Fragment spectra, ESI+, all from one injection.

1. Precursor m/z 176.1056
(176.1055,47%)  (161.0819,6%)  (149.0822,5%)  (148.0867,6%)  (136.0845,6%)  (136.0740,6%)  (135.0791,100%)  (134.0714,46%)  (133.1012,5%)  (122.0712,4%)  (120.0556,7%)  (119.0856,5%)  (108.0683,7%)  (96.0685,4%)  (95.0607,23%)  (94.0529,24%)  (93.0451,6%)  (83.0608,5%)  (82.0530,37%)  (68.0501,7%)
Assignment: Low-mass fragments fit 149.0822 C7H9N4+, 148.0867 C8H10N3+, 134.0714 C7H8N3+, 120.0556 C6H6N3+, 119.0856 C9H11+, 68.0501 C4H6N+. RT 10.7 min.

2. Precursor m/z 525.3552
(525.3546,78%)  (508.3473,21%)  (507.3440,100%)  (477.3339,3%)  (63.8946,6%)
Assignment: Unassigned. RT 10.6 min.

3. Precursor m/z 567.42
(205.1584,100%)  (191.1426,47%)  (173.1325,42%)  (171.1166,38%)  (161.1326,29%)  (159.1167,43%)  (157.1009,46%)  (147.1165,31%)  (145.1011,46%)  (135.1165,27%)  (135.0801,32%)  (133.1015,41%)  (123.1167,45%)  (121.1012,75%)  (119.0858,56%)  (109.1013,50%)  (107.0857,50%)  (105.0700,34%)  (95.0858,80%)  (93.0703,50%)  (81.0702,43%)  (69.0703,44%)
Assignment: Low-mass fragments fit 173.1325 C13H17+, 171.1166 C13H15+, 161.1326 C12H17+, 157.1009 C12H13+, 123.1167 C9H15+, 119.0858 C9H11+, 109.1013 C8H13+, 107.0857 C8H11+, 105.0700 C8H9+, 95.0858 C7H11+, 93.0703 C7H9+, 81.0702 C6H9+, 69.0703 C5H9+. RT 10.7 min.

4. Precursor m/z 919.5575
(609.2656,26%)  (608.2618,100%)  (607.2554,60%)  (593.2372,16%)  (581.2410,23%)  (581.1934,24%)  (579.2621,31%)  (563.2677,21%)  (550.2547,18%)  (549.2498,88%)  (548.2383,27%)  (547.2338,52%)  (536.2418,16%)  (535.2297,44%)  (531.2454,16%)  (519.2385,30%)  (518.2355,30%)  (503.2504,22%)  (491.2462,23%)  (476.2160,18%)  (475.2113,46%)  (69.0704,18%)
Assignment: Low-mass fragments fit 69.0704 C5H9+. RT 10.7 min.

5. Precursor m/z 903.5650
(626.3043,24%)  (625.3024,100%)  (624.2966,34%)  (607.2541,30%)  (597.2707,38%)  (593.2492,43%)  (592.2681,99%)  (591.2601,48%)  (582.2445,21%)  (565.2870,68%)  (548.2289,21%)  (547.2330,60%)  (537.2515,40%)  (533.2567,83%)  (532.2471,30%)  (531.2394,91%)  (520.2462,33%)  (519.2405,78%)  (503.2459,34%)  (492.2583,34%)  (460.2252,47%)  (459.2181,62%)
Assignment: No confident match or formula. RT 10.6 min.

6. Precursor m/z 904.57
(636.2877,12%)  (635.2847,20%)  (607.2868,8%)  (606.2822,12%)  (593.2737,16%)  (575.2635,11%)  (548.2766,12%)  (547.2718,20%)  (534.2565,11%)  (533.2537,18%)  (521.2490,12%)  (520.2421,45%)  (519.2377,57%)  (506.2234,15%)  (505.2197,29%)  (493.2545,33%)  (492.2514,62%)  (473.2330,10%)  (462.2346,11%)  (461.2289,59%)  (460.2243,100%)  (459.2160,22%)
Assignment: Likely formula C55H74N4O7 ([M+H]+, ion C55H75N4O7+). The selected precursor is its M+1 isotope peak. Confidence 0.77. RT 10.8 min.

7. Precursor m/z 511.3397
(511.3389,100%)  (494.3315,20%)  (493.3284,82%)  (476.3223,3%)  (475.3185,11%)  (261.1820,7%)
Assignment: No annotation. RT 10.6 min.

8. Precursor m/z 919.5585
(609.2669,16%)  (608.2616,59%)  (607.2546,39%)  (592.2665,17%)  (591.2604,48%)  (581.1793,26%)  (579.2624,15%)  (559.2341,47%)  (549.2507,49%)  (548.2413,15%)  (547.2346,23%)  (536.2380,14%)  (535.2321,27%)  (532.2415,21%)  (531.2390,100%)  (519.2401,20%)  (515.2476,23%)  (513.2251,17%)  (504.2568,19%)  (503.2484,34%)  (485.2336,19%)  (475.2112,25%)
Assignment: Unassigned. RT 10.7 min.

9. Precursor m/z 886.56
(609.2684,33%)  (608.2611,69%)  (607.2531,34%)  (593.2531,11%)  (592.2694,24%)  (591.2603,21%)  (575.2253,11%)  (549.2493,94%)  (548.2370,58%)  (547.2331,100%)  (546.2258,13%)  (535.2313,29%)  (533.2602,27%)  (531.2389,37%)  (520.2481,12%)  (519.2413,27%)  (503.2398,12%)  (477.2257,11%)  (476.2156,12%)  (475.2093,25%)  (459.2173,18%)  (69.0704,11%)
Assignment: Ion formula probably C55H73N4O6+. The selected precursor is its M+1 isotope peak. Confidence 0.72. RT 10.7 min.

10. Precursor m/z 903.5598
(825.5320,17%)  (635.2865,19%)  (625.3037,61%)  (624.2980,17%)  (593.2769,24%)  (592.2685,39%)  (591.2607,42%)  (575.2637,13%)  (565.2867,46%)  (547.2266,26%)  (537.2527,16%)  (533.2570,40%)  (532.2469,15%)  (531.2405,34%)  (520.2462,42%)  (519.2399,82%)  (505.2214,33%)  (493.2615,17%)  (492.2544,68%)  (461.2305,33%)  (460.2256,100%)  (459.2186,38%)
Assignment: Not annotated. RT 10.7 min.

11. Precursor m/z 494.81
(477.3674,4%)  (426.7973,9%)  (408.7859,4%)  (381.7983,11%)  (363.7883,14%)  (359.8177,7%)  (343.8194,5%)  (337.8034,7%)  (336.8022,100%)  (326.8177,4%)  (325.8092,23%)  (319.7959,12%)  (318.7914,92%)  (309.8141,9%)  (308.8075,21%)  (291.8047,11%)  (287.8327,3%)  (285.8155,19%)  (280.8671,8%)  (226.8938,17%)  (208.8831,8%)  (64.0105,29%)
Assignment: Reads as inorganic or metal-containing ion. Confidence 0.80. RT 10.8 min.

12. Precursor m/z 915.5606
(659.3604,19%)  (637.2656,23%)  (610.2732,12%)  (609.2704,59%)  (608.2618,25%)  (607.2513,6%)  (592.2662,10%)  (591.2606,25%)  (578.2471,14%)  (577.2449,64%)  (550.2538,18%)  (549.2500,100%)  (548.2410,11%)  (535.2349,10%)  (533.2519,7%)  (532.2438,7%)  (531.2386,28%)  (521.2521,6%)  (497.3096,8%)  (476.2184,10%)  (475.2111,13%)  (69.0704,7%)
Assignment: Low-mass fragments fit 69.0704 C5H9+. RT 10.7 min.

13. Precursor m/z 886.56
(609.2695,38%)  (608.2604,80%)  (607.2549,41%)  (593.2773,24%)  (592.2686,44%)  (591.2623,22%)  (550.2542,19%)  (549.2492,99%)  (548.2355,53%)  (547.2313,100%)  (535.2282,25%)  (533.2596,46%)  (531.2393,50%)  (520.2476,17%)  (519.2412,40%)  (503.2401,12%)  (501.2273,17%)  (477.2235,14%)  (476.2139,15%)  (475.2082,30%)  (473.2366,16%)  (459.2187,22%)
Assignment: Not annotated. RT 10.7 min.

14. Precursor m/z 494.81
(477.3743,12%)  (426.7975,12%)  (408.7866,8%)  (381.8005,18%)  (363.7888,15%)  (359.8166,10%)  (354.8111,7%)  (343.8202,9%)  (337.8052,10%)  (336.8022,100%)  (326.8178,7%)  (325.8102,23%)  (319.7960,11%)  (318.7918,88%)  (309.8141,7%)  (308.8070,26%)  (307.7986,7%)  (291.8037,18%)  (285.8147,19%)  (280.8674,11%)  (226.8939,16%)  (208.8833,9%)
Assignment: Reads as inorganic or metal-containing ion. Confidence 0.80. RT 10.7 min.

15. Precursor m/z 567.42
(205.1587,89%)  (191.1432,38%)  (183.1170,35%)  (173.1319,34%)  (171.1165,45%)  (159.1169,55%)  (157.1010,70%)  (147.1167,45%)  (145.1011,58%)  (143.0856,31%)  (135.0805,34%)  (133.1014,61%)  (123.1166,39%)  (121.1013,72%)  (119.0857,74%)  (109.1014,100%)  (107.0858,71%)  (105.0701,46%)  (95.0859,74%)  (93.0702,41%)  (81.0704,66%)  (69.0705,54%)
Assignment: Low-mass fragments fit 171.1165 C13H15+, 157.1010 C12H13+, 143.0856 C11H11+, 135.0805 C9H11O+, 123.1166 C9H15+, 119.0857 C9H11+, 109.1014 C8H13+, 107.0858 C8H11+, 105.0701 C8H9+, 95.0859 C7H11+, 93.0702 C7H9+, 81.0704 C6H9+, 69.0705 C5H9+. RT 10.7 min.

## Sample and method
Species: Euphorbiaceae
Acquired on: Q-Exactive Plus
Preparation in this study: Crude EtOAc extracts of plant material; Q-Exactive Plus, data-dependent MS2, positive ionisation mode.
Extract: ethyl acetate
Material: plant crude extract
Setting: New Caledonia
Method: Q-Exactive Plus, ddMS2, positive mode
Dataset: New Caledonian Euphorbiaceae part1
